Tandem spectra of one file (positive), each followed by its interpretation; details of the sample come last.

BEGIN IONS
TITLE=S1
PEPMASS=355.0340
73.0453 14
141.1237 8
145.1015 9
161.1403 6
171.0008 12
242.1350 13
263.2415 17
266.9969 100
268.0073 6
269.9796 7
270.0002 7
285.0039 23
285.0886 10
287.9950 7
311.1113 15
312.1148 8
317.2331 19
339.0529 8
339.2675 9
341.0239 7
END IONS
Likely siloxane background ion. A better scan would help confirm this. It comes off at 7.8 min.

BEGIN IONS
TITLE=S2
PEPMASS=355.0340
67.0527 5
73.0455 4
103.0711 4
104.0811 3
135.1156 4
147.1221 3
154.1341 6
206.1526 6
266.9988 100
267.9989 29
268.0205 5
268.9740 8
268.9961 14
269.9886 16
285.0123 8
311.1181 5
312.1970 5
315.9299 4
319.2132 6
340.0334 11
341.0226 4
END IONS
Likely siloxane background ion. It comes off at 7.8 min.

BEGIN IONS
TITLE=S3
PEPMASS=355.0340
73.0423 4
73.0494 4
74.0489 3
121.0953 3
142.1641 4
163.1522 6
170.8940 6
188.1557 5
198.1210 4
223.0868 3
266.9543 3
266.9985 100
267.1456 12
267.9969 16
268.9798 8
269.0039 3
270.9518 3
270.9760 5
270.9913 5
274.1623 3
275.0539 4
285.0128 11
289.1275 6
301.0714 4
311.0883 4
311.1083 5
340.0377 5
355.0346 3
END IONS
Likely siloxane background ion. A better scan would help confirm this. It comes off at 7.8 min.

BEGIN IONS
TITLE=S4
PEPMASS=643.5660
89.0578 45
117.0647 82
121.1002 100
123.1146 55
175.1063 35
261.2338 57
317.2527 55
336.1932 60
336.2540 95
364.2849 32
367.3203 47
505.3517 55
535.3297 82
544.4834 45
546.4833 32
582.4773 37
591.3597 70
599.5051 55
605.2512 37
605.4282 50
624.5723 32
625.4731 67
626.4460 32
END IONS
Ion formula probably C40H76NaO4+. This ion alone may not settle the call. It comes off at 7.8 min.

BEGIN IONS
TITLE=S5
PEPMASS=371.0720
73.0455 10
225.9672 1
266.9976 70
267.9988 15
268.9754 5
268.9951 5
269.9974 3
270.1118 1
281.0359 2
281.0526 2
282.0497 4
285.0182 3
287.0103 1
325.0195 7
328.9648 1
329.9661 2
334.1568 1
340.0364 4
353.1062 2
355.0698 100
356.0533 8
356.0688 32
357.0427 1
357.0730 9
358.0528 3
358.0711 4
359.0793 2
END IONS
Likely siloxane background ion. It comes off at 7.8 min.

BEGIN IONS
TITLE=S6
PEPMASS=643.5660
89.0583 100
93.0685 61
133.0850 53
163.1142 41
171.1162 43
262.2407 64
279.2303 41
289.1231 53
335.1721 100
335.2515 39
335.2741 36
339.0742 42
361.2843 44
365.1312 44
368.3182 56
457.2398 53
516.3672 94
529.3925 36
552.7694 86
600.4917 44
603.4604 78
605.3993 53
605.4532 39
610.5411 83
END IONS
Ion formula probably C40H76NaO4+. This ion alone may not settle the call. It comes off at 7.8 min.

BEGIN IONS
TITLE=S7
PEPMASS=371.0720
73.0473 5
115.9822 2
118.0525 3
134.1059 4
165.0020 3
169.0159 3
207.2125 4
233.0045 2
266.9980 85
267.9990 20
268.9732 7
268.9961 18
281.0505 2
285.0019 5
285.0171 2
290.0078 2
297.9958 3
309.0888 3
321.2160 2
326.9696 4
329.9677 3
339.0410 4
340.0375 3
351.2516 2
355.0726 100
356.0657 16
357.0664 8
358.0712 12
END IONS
Likely siloxane background ion. It comes off at 7.8 min.

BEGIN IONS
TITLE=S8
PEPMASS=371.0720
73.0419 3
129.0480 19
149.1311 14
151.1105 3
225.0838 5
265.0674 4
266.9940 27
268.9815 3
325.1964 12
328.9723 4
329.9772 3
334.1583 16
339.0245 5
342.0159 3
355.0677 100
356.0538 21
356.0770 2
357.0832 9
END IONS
Likely siloxane background ion. A better scan would help confirm this. It comes off at 7.8 min.

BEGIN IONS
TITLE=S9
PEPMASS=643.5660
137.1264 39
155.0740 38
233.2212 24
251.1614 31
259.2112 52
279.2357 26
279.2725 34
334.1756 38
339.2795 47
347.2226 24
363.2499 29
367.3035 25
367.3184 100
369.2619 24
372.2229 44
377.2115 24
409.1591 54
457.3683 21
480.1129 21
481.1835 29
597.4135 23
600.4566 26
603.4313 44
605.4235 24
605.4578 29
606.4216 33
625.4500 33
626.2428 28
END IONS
Ion formula probably C40H76NaO4+. This ion alone may not settle the call. It comes off at 7.8 min.

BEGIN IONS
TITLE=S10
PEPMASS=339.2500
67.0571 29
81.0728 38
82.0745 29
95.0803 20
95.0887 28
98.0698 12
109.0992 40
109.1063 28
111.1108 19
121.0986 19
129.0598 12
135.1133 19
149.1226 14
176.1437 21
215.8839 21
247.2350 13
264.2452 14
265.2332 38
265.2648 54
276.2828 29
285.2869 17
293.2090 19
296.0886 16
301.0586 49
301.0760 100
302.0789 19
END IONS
Mass differences fit C2H6O to 293.2090. It comes off at 7.8 min.

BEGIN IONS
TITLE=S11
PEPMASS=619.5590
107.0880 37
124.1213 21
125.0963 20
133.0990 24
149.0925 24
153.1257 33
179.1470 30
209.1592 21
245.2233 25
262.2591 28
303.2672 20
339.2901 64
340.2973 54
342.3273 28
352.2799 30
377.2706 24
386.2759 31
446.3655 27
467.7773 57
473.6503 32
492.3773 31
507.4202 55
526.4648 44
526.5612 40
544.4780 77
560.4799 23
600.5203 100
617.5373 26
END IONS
No confident match or formula. It comes off at 7.9 min.

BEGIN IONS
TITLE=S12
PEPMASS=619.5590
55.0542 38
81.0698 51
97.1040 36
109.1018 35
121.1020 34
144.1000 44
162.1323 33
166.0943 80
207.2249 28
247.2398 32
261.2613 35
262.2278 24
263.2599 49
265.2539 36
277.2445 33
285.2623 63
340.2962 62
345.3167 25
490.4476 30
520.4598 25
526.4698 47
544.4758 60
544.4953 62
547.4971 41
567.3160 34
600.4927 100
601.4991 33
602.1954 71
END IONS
Unassigned. It comes off at 7.9 min.

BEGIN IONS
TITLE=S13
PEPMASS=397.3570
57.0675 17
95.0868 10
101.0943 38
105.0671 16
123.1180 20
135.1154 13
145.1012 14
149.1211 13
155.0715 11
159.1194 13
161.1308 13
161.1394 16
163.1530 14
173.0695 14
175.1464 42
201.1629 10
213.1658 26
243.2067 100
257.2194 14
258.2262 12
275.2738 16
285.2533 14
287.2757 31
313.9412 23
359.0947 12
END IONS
Unknown. It comes off at 8.0 min.

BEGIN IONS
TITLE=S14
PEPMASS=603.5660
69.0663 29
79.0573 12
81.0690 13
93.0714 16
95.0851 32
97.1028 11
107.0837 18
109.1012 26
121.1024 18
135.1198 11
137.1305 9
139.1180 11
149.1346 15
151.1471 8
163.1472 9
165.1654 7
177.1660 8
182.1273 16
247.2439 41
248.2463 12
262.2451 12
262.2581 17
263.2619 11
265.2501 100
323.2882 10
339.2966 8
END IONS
Not annotated. It comes off at 8.0 min.

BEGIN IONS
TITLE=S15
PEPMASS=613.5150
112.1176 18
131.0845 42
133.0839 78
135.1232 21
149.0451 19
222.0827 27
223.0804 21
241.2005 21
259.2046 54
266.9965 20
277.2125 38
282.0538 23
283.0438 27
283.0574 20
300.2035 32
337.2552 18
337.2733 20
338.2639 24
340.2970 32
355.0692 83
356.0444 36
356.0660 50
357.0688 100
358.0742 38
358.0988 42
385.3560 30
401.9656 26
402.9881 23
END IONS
No annotation. It comes off at 8.0 min.

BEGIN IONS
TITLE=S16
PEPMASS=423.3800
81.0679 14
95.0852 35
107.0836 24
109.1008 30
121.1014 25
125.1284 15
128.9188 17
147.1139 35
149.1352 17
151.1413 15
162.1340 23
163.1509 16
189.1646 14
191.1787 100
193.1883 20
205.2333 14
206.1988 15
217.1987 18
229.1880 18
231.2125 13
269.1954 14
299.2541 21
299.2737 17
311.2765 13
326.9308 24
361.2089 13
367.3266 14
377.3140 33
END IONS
Not annotated. It comes off at 8.1 min.

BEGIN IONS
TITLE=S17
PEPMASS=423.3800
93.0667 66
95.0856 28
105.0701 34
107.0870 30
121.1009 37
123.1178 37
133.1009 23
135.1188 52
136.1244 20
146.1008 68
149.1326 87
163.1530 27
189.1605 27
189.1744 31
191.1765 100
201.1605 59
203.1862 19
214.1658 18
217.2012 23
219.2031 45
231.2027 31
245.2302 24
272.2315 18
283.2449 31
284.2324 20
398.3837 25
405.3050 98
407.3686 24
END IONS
Not annotated. It comes off at 8.1 min.

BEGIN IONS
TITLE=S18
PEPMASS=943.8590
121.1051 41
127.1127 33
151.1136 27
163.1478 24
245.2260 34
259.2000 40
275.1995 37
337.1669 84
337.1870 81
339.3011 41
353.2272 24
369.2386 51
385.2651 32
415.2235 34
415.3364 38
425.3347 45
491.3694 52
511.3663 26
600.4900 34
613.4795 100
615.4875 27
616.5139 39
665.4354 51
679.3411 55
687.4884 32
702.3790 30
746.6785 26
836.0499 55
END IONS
No confident match or formula. It comes off at 8.1 min.

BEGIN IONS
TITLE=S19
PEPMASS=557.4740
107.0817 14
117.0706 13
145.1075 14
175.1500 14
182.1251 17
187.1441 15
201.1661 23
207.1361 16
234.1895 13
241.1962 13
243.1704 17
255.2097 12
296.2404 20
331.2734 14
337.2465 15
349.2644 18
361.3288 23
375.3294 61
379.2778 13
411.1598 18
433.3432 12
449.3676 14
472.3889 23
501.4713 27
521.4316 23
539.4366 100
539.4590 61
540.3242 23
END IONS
Unassigned. It comes off at 8.1 min.

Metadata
Mass spectrometer: Xevo TQ MS
Run type: blank
Dataset: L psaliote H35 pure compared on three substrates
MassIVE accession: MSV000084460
